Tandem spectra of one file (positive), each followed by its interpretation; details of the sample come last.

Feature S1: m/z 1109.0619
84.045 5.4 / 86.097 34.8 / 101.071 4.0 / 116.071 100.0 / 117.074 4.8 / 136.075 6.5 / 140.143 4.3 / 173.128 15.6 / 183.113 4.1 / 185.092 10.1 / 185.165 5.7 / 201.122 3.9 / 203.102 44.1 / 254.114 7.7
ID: Small ions: 116.071 C5H10NO2+, 86.097 C5H12N+, 84.045 C4H6NO+. Commonly read as 86.097 (leucine or isoleucine immonium), though other structures fit. Formula: undetermined. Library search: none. Retention time: 5.1 min.

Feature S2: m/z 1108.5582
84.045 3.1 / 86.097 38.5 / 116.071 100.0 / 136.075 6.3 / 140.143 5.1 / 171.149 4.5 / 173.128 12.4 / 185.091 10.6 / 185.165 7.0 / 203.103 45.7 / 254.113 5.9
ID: Small ions: 116.071 C5H10NO2+, 86.097 C5H12N+. Commonly read as 86.097 (leucine or isoleucine immonium), though other structures fit. Formula: undetermined. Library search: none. Retention time: 5.1 min.

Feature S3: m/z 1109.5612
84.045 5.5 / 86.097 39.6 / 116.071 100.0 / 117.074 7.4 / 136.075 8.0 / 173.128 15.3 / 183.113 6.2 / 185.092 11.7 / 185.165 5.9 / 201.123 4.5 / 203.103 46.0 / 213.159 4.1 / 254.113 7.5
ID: Small ions: 116.071 C5H10NO2+, 86.097 C5H12N+, 84.045 C4H6NO+. Commonly read as 86.097 (leucine or isoleucine immonium), though other structures fit. Formula: undetermined. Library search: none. Retention time: 5.1 min.

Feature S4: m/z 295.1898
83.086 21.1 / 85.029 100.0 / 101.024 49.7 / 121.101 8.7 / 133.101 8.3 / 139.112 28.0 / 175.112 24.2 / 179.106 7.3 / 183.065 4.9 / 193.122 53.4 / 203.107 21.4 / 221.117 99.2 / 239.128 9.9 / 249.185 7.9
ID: C17H27O4+; most likely C17H26O4 as [M+H]+. No structure assigned. Retention time: 5.1 min.
Assigned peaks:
  m/z 83.086 C6H11+
  m/z 85.029 C4H5O2+
  m/z 101.024 C4H5O3+
  m/z 121.101 C9H13+
  m/z 133.101 C10H13+
  m/z 139.112 C9H15O+
  m/z 175.112 C12H15O+
  m/z 179.106 C11H15O2+
  m/z 183.065 C9H11O4+
  m/z 221.117 C13H17O3+ (C4H10O lost)
  m/z 239.128 C13H19O4+ (C4H8 lost)
  m/z 249.185 C16H25O2+ (CH2O2 lost)

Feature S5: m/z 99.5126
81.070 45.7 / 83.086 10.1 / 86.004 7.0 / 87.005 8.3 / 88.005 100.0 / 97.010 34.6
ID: Formula: undetermined. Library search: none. Retention time: 5.1 min.

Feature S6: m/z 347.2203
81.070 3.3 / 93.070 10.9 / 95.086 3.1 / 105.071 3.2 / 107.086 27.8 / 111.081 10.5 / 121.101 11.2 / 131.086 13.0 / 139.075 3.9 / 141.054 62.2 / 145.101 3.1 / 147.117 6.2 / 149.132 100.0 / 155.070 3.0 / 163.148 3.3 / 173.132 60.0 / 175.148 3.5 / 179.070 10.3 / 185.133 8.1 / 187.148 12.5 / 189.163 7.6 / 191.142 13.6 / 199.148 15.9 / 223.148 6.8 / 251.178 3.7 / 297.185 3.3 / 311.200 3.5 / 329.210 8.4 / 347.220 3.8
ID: Tentative composition C21H31O4+. Retention time: 5.2 min.
Assigned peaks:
  m/z 93.070 C7H9+
  m/z 107.086 C8H11+
  m/z 111.081 C7H11O+
  m/z 121.101 C9H13+
  m/z 131.086 C10H11+
  m/z 141.054 C7H9O3+
  m/z 147.117 C11H15+
  m/z 149.132 C11H17+
  m/z 173.132 C13H17+
  m/z 179.070 C10H11O3+
  m/z 185.133 C14H17+
  m/z 187.148 C14H19+
  m/z 189.163 C14H21+
  m/z 199.148 C15H19+
  m/z 329.210 C21H29O3+ (H2O lost)
  m/z 347.220 C21H31O4+ precursor

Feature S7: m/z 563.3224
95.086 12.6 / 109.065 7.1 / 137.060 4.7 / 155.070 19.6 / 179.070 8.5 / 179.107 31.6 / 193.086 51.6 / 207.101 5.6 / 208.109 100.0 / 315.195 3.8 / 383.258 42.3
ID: Small ions: 109.065 C7H9O+, 95.086 C7H11+. Formula candidates: C31H47O9+, score 0.47. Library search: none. Retention time: 5.2 min.

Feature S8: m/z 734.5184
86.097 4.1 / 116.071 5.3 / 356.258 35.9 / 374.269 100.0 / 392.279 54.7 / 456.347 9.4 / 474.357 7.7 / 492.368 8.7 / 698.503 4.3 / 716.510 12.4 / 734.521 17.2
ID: Mass differences fit H2O to 716.510. Formula candidates: C42H72NO9+, score 0.86; C40H73NNaO9+, score 0.12. If right, neutral C42H71NO9, [M+H]+. Under C42H72NO9+: main product ions: 716.510 C42H70NO8+, 698.503 C42H68NO7+, 492.368 C29H50NO5+, 474.357 C29H48NO4+, 456.347 C29H46NO3+, 392.279 C23H38NO4+, 374.269 C23H36NO3+, 356.258 C23H34NO2+, 116.071 C5H10NO2+, 86.097 C5H12N+. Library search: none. Retention time: 5.3 min.

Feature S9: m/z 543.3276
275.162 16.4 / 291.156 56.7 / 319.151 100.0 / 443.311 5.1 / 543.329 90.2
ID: Formula candidates: C27H47N2O9+, score 0.53. Under C27H47N2O9+: peaks explained: 443.311 C23H43N2O6+, 319.151 C13H23N2O7+, 291.156 C12H23N2O6+, 275.162 C12H23N2O5+. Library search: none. Retention time: 5.3 min.

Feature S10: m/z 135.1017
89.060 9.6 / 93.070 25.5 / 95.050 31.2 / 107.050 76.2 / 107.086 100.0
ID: Tentative composition C6H15O3+. This spectrum alone may not be enough to confirm it. Retention time: 5.3 min.

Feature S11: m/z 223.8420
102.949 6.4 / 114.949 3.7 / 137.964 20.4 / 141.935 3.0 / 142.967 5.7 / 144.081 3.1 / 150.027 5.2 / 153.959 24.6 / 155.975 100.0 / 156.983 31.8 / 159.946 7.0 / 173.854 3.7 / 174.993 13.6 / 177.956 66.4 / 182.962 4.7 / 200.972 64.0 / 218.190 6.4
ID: Reads as inorganic or metal-containing ion. Retention time: 5.4 min.

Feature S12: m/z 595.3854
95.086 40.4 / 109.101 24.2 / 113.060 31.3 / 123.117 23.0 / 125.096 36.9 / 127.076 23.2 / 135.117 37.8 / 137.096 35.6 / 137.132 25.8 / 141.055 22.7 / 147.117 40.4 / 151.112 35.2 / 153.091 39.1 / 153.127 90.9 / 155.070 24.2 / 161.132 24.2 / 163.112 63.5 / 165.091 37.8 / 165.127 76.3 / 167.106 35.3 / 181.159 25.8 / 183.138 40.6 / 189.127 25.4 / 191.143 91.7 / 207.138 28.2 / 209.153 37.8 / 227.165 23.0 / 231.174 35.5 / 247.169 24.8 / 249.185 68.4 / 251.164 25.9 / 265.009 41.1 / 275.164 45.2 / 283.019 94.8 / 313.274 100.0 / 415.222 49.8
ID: Small ions: 161.132 C12H17+, 147.117 C11H15+, 137.132 C10H17+, 135.117 C10H15+, 127.076 C7H11O2+, 125.096 C8H13O+, 123.117 C9H15+, 113.060 C6H9O2+, 109.101 C8H13+, 95.086 C7H11+. Formula: undetermined. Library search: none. Retention time: 5.4 min.

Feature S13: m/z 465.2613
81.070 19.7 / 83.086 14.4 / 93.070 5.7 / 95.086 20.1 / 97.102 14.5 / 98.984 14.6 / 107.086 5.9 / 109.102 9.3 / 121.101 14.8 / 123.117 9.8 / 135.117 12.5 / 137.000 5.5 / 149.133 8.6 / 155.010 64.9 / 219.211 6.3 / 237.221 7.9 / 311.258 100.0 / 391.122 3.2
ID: Tentative composition C22H42O8P+. Retention time: 5.4 min.
Assigned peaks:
  m/z 81.070 C6H9+
  m/z 83.086 C6H11+
  m/z 93.070 C7H9+
  m/z 95.086 C7H11+
  m/z 97.102 C7H13+
  m/z 98.984 H4O4P+
  m/z 107.086 C8H11+
  m/z 109.102 C8H13+
  m/z 121.101 C9H13+
  m/z 123.117 C9H15+
  m/z 135.117 C10H15+
  m/z 137.000 C3H6O4P+
  m/z 149.133 C11H17+
  m/z 155.010 C3H8O5P+
  m/z 219.211 C16H27+
  m/z 237.221 C16H29O+
  m/z 311.258 C19H35O3+

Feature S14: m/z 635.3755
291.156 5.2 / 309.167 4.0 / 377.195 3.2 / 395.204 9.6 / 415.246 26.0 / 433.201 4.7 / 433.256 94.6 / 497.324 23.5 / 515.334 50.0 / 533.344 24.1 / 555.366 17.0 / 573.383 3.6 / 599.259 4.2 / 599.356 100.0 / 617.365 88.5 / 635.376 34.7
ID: Tentative composition C33H56NaO10+. Retention time: 5.4 min.
Assigned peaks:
  m/z 291.156 C15H24NaO4+
  m/z 309.167 C15H26NaO5+
  m/z 395.204 C19H32NaO7+
  m/z 415.246 C23H36NaO5+
  m/z 433.256 C23H38NaO6+
  m/z 497.324 C29H46NaO5+
  m/z 515.334 C29H48NaO6+
  m/z 533.344 C29H50NaO7+
  m/z 555.366 C32H52NaO6+ (CH4O4 lost)
  m/z 617.365 C33H54NaO9+ (H2O lost)
  m/z 635.376 C33H56NaO10+ precursor

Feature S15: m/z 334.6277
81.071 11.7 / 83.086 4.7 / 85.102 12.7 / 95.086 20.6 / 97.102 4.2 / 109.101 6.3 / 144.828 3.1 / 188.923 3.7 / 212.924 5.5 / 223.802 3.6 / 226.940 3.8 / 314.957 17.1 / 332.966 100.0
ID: Small ions: 109.101 C8H13+, 95.086 C7H11+, 85.102 C6H13+, 81.071 C6H9+. Formula: undetermined. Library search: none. Retention time: 5.5 min.

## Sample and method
Sample origin: Streptomyces albus
Instrument: Q Exactive
Preparation in this study: Grown on ISP2 agar for 6 days; extracted with butanol or methanol; analysed on a Q Exactive.
Medium: ISP2 agar
Strain: ATCC 21838
Time: 6 days
Dataset: Streptomyces albus ATCC 21838
